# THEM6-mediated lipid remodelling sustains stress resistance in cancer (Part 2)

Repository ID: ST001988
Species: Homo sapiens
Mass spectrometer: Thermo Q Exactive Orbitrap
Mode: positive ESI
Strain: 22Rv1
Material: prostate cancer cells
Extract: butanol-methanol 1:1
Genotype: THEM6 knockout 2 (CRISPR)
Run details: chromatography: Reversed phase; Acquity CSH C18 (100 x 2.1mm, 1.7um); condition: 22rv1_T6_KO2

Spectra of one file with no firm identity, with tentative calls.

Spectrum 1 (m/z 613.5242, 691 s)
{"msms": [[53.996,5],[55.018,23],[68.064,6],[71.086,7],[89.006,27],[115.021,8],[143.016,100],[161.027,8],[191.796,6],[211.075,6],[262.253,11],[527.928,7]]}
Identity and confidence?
By mass alone: 71.086 C5H11+, 55.018 C3H3O+.

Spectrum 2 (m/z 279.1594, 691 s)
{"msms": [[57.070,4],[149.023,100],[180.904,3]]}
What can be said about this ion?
[M+H]+ of C16H22O4; a weak lead is Dibutyl phthalate, CCCCOC(=O)c1ccccc1C(=O)OCCCC or something close to it. Class: Benzene and substituted derivatives.
Candidates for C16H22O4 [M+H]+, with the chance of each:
- 0.67 Dibutyl phthalate, CCCCOC(=O)c1ccccc1C(=O)OCCCC
- 0.09 Diisobutyl phthalate, CC(C)COC(=O)c1ccccc1C(=O)OCC(C)C
- 0.24 other
Peak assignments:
- 149.023 C8H5O3+
- 57.070 C4H9+

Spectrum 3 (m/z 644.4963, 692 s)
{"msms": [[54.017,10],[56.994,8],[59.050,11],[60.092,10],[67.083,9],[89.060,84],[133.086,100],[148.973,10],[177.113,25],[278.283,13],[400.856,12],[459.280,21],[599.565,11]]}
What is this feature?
C32H70NO11+; most likely C32H66O11 as [M+NH4]+. No structure assigned. Class: Organooxygen compounds.
Candidates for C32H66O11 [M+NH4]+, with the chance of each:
- 0.37 CCCCCCCCCCCCOCCOCCOCCOCCOCCOCCOCCOCCOCCOCCO
- 0.06 CC(C)CC(C)CC(CC(C)C)OCCOCCOCCOCCOCCOCCOCCOCCOCCOCCO
- 0.04 CCCCCCCCCCC(C)OCCOCCOCCOCCOCCOCCOCCOCCOCCOCCO (in silico)
- 0.53 other
Peak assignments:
- 459.280 C20H43O11+
- 278.283 C19H36N+
- 177.113 C8H17O4+
- 148.973 C3HO7+
- 133.086 C6H13O3+
- 89.060 C4H9O2+
- 59.050 C3H7O+

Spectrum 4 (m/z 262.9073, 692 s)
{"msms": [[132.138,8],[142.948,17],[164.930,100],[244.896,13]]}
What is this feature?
Likely inorganic or metal-containing ion.

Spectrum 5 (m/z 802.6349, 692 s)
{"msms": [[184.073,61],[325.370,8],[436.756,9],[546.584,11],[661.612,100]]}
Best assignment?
Ion formula probably C45H89NO8P+. Class: Glycerophospholipids.
Peak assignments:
- 661.612 C43H81O4+
- 184.073 C5H15NO4P+

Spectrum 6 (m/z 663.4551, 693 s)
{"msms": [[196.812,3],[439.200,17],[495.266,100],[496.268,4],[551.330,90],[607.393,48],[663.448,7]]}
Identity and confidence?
Likely Tris(2,4-di-tert-butylphenyl)phosphate, CC(C)(C)c1ccc(OP(=O)(Oc2ccc(C(C)(C)C)cc2C(C)(C)C)Oc2ccc(C(C)(C)C)cc2C(C)(C)C)c(C(C)(C)C)c1 (C42H63O4P, [M+H]+). Class: Organic phosphoric acids and derivatives.
Candidates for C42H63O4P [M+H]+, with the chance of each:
- 0.80 Tris(2,4-di-tert-butylphenyl)phosphate, CC(C)(C)c1ccc(OP(=O)(Oc2ccc(C(C)(C)C)cc2C(C)(C)C)Oc2ccc(C(C)(C)C)cc2C(C)(C)C)c(C(C)(C)C)c1
- 0.04 tris(3,5-ditert-butylphenyl) phosphate, CC(C)(C)c1cc(OP(=O)(Oc2cc(C(C)(C)C)cc(C(C)(C)C)c2)Oc2cc(C(C)(C)C)cc(C(C)(C)C)c2)cc(C(C)(C)C)c1
- 0.16 other
Peak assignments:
- 663.448 C42H64O4P+ (precursor)
- 607.393 C38H56O4P+
- 551.330 C34H48O4P+
- 495.266 C30H40O4P+

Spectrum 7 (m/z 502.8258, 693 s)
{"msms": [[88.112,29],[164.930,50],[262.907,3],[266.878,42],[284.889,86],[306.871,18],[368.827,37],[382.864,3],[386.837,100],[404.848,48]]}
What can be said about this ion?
Likely inorganic or metal-containing ion.

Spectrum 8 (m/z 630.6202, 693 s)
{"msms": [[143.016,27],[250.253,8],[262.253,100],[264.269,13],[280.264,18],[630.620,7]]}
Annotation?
Tentatively the lipid Cer 42:2;O2 (C42H81NO3, [M+H-H2O]+).
Peak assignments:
- 630.620 C42H80NO2+ (precursor)
- 280.264 C18H34NO+
- 264.269 C18H34N+
- 262.253 C18H32N+
- 250.253 C17H32N+

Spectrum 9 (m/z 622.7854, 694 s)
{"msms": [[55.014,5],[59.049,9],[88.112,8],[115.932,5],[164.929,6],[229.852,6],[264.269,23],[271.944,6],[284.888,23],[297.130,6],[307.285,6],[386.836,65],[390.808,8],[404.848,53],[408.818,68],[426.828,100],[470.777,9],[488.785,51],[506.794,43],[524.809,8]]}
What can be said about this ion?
Likely inorganic or metal-containing ion.

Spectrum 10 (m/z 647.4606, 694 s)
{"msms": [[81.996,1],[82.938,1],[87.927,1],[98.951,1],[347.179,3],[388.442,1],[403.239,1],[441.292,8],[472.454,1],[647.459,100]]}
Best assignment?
[M+H]+ of C42H63O3P; best candidate, uncertain: Irgafos 168, CC(C)(C)c1ccc(OP(Oc2ccc(C(C)(C)C)cc2C(C)(C)C)Oc2ccc(C(C)(C)C)cc2C(C)(C)C)c(C(C)(C)C)c1. Class: Benzene and substituted derivatives.
Candidates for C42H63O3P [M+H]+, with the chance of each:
- 0.66 Irgafos 168, CC(C)(C)c1ccc(OP(Oc2ccc(C(C)(C)C)cc2C(C)(C)C)Oc2ccc(C(C)(C)C)cc2C(C)(C)C)c(C(C)(C)C)c1
- 0.34 other
Peak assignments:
- 647.459 C42H64O3P+ (precursor)
- 403.239 C24H36O3P+

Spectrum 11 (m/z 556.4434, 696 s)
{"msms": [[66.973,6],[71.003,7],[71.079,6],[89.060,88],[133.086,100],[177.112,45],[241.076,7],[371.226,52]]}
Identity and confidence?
Likely Octaethylene glycol monododecyl ether, CCCCCCCCCCCCOCCOCCOCCOCCOCCOCCOCCOCCO or a close isomer (C28H58O9, [M+NH4]+). Class: Organooxygen compounds.
Candidates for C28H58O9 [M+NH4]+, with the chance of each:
- 0.75 Octaethylene glycol monododecyl ether, CCCCCCCCCCCCOCCOCCOCCOCCOCCOCCOCCOCCO
- 0.25 other
Peak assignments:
- 177.112 C8H17O4+
- 133.086 C6H13O3+
- 89.060 C4H9O2+

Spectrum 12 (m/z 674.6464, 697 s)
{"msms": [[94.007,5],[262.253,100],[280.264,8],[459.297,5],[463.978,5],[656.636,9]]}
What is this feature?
Probably Cer 44:3;O2, C44H83NO3, as [M+H]+.
Peak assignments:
- 656.636 C44H82NO2+
- 280.264 C18H34NO+
- 262.253 C18H32N+

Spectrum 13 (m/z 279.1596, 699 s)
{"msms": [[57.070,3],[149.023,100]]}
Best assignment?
C16H23O4+; most likely C16H22O4 as [M+H]+. No structure assigned. Class: Benzene and substituted derivatives.
Candidates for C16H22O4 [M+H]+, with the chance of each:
- 0.47 Dibutyl phthalate, CCCCOC(=O)c1ccccc1C(=O)OCCCC
- 0.10 Octyl hydrogen phthalate, CCCCCCCCOC(=O)c1ccccc1C(=O)O
- 0.07 Diisobutyl phthalate, CC(C)COC(=O)c1ccccc1C(=O)OCC(C)C
- 0.04 Butyl isobutyl phthalate, CCCCOC(=O)c1ccccc1C(=O)OCC(C)C
- 0.32 other
Peak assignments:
- 149.023 C8H5O3+

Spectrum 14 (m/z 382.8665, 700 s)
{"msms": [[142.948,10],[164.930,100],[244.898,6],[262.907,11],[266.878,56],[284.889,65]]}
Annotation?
Likely inorganic or metal-containing ion.

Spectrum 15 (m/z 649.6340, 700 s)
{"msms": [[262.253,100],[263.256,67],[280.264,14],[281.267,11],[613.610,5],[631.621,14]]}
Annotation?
Probably Cer 42:2;O2, C42H81NO3, as [M+H]+. What was isolated is the M+1 isotope of that ion.

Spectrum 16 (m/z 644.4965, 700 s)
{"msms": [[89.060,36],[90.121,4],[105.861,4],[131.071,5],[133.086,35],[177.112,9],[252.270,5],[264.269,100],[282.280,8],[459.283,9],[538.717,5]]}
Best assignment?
Ion formula probably C32H70NO11+.
Peak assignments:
- 282.280 C18H36NO+
- 264.269 C18H34N+
- 252.270 C17H34N+
- 177.112 C8H17O4+
- 133.086 C6H13O3+
- 131.071 C6H11O3+
- 89.060 C4H9O2+

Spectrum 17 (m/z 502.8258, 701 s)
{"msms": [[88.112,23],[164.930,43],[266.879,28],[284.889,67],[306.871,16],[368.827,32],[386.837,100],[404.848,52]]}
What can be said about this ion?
Likely inorganic or metal-containing ion.

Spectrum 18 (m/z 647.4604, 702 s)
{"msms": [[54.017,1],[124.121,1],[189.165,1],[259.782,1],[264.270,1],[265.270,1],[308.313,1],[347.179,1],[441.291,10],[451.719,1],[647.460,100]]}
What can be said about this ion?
[M+H]+ of C42H63O3P; best candidate, uncertain: Irgafos 168, CC(C)(C)c1ccc(OP(Oc2ccc(C(C)(C)C)cc2C(C)(C)C)Oc2ccc(C(C)(C)C)cc2C(C)(C)C)c(C(C)(C)C)c1. Class: Benzene and substituted derivatives.
Candidates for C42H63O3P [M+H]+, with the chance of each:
- 0.51 Irgafos 168, CC(C)(C)c1ccc(OP(Oc2ccc(C(C)(C)C)cc2C(C)(C)C)Oc2ccc(C(C)(C)C)cc2C(C)(C)C)c(C(C)(C)C)c1
- 0.49 other
Peak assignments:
- 647.460 C42H64O3P+ (precursor)
- 347.179 C27H23+

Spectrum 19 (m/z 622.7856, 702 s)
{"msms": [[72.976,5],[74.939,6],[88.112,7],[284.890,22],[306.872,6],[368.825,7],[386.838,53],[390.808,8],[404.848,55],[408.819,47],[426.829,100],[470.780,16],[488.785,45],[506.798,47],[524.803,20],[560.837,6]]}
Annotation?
Likely inorganic or metal-containing ion.
